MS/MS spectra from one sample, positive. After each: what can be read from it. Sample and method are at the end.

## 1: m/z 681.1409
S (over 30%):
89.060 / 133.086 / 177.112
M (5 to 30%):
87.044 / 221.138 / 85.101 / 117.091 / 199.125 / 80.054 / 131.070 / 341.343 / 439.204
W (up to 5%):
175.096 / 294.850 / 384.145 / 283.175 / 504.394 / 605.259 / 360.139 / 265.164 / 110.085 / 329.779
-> By mass alone: 131.070 C6H11O3+, 117.091 C6H13O2+, 89.060 C4H9O2+, 87.044 C4H7O2+, 85.101 C6H13+. Often a marker: 89.060 (polyethylene glycol unit); isomers are possible. The spectrum may be mixed. Observed at 31 s. Collision energy 35.

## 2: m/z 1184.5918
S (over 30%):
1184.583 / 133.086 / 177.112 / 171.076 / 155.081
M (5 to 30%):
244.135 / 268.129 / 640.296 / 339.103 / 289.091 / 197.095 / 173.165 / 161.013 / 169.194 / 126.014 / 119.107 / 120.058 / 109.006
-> By mass alone: 173.165 C9H21N2O+, 171.076 C7H11N2O3+, 155.081 C7H11N2O2+. Observed at 88 s. Collision energy 35.

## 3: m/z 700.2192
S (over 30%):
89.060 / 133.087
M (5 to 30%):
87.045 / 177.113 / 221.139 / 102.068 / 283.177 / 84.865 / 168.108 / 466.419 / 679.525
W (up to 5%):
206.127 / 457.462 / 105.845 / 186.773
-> By mass alone: 89.060 C4H9O2+, 87.045 C4H7O2+. Often a marker: 89.060 (polyethylene glycol unit); isomers are possible. Observed at 81 s. Collision energy 35.

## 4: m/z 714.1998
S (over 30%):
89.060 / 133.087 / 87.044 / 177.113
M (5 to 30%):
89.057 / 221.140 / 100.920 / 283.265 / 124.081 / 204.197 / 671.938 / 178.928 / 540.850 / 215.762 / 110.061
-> By mass alone: 89.060 C4H9O2+, 87.044 C4H7O2+. Often a marker: 89.060 (polyethylene glycol unit); isomers are possible. The spectrum may be mixed. Observed at 84 s. Collision energy 35.

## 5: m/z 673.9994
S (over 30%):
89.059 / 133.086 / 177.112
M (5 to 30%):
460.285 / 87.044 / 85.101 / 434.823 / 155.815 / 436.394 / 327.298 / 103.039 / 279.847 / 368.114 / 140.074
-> By mass alone: 103.039 C4H7O3+, 89.059 C4H9O2+, 87.044 C4H7O2+, 85.101 C6H13+. Often a marker: 89.059 (polyethylene glycol unit); isomers are possible. The spectrum may be mixed. Observed at 53 s. Collision energy 35.

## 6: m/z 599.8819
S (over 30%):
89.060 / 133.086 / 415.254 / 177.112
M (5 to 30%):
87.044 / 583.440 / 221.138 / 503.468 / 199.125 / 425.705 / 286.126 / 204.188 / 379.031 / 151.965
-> By mass alone: 89.060 C4H9O2+, 87.044 C4H7O2+. Often a marker: 89.060 (polyethylene glycol unit); isomers are possible. The spectrum may be mixed. Observed at 85 s. Collision energy 35.

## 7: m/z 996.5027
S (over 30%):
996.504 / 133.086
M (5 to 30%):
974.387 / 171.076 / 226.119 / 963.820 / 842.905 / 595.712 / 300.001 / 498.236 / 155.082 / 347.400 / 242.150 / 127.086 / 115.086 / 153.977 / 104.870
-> By mass alone: 171.076 C7H11N2O3+, 155.082 C7H11N2O2+, 115.086 C5H11N2O+. Observed at 89 s. Collision energy 35.

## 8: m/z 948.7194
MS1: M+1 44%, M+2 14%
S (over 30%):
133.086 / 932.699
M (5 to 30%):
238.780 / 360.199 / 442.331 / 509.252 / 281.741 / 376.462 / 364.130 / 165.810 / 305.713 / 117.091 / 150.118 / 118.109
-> By mass alone: 117.091 C6H13O2+. Observed at 67 s. Collision energy 35.

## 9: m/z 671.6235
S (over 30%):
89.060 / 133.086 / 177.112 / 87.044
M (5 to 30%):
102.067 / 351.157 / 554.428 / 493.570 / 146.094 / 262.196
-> By mass alone: 89.060 C4H9O2+, 87.044 C4H7O2+. Often a marker: 89.060 (polyethylene glycol unit); isomers are possible. Observed at 1 s. Collision energy 35.

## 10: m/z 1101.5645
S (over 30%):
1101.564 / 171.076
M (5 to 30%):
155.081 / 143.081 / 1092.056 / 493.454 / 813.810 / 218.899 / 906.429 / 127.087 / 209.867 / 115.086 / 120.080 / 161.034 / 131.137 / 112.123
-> By mass alone: 171.076 C7H11N2O3+, 155.081 C7H11N2O2+, 143.081 C6H11N2O2+, 127.087 C6H11N2O+, 120.080 C8H10N+, 115.086 C5H11N2O+. Often a marker: 120.080 (phenylalanine immonium); isomers are possible. Observed at 89 s. Collision energy 35.

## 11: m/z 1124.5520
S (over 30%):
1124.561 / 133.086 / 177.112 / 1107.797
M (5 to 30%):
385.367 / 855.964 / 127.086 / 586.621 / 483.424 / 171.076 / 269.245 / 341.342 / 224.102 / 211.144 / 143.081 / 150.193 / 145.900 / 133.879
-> By mass alone: 171.076 C7H11N2O3+, 143.081 C6H11N2O2+, 127.086 C6H11N2O+. The spectrum may be mixed. Observed at 89 s. Collision energy 35.

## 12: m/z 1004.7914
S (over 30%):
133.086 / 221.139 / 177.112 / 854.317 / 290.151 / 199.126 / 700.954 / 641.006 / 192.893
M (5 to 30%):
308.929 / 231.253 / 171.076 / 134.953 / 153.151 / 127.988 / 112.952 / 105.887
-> By mass alone: 171.076 C7H11N2O3+. Observed at 83 s. Collision energy 35.

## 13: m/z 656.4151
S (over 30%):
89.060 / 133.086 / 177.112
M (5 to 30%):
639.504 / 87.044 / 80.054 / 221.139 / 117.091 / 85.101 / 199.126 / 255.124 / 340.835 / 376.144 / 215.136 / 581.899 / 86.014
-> Ranked ion formulas (unconfirmed): C38H58NO8+, score 0.56. Top candidate: [M+H]+ of C38H57NO8. Assuming C38H58NO8+: main product ions: 117.091 C6H13O2+, 87.044 C4H7O2+, 85.101 C6H13+. Observed at 23 s. Collision energy 35.

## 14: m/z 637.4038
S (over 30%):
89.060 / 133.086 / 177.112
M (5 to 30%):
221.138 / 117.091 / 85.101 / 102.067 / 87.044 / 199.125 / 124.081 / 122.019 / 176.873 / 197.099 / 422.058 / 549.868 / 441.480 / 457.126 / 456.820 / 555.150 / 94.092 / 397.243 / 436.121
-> By mass alone: 117.091 C6H13O2+, 89.060 C4H9O2+, 87.044 C4H7O2+, 85.101 C6H13+. Often a marker: 89.060 (polyethylene glycol unit); isomers are possible. Observed at 1 s. Collision energy 35.

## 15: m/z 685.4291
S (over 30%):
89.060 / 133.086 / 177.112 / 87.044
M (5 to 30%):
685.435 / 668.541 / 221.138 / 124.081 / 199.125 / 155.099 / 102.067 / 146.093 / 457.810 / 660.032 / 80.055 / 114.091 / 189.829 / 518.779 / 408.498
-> By mass alone: 114.091 C6H12NO+, 89.060 C4H9O2+, 87.044 C4H7O2+. Often a marker: 89.060 (polyethylene glycol unit); isomers are possible. Observed at 82 s. Collision energy 35.

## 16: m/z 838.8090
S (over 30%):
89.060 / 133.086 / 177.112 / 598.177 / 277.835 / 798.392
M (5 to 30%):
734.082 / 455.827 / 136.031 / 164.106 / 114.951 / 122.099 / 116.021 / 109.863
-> By mass alone: 89.060 C4H9O2+. Often a marker: 89.060 (polyethylene glycol unit); isomers are possible. Observed at 85 s. Collision energy 35.

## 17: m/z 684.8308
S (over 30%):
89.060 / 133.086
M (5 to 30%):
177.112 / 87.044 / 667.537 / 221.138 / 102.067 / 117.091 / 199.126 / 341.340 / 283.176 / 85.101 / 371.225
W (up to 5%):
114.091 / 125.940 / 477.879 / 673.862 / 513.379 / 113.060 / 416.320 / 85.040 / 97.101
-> By mass alone: 117.091 C6H13O2+, 89.060 C4H9O2+, 87.044 C4H7O2+, 85.101 C6H13+. Often a marker: 89.060 (polyethylene glycol unit); isomers are possible. The spectrum may be mixed. Observed at 79 s. Collision energy 35.

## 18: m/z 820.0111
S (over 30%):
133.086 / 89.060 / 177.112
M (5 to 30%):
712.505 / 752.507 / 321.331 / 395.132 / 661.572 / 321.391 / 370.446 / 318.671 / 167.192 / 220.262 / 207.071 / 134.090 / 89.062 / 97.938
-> By mass alone: 89.060 C4H9O2+. Often a marker: 89.060 (polyethylene glycol unit); isomers are possible. The spectrum may be mixed. Observed at 65 s. Collision energy 35.

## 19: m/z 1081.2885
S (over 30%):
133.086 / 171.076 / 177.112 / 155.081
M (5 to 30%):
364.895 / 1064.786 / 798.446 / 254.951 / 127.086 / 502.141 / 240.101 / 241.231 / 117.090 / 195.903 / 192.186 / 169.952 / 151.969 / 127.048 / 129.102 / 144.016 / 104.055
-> By mass alone: 171.076 C7H11N2O3+, 155.081 C7H11N2O2+, 129.102 C6H13N2O+, 127.086 C6H11N2O+, 117.090 C6H13O2+. Observed at 89 s. Collision energy 35.

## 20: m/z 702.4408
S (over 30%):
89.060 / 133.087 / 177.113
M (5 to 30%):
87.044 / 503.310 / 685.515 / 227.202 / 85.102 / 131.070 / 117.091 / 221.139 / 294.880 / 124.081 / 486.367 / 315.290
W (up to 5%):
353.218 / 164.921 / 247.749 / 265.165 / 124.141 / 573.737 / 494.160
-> By mass alone: 131.070 C6H11O3+, 117.091 C6H13O2+, 89.060 C4H9O2+, 87.044 C4H7O2+, 85.102 C6H13+. Often a marker: 89.060 (polyethylene glycol unit); isomers are possible. Observed at 77 s. Collision energy 35.

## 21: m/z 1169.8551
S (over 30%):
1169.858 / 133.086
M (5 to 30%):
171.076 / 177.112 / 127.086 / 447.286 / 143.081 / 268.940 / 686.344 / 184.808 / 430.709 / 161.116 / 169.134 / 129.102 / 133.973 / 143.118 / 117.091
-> By mass alone: 171.076 C7H11N2O3+, 143.081 C6H11N2O2+, 129.102 C6H13N2O+, 127.086 C6H11N2O+, 117.091 C6H13O2+. Observed at 88 s. Collision energy 35.

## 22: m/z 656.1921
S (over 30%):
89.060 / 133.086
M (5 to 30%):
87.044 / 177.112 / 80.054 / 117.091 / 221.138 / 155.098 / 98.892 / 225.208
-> Ranked ion formulas (unconfirmed): C27H34N3O16+, score 0.31; C39H30NO9+, score 0.24. By mass alone: 117.091 C6H13O2+, 89.060 C4H9O2+, 87.044 C4H7O2+. Often a marker: 89.060 (polyethylene glycol unit); isomers are possible. The spectrum may be mixed. Observed at 85 s. Collision energy 35.

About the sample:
Organism: Homo sapiens
Mass spectrometer: Obitrap ID-X Tribrid
Study design: Human tibial bone from four body donors was sampled fresh and again after skeletonisation outdoors at several post-mortem intervals. Metabolomics and lipidomics were run to find markers that separate fresh from decomposed bone and estimate the post-mortem interval.
Run details: time: 2-10 days (fresh, pre-placement); material: tibial bone; clinical group: deceased body donor; method: reversed-phase C18, positive ESI, lipidomics; decomposition stage: Fresh
Dataset: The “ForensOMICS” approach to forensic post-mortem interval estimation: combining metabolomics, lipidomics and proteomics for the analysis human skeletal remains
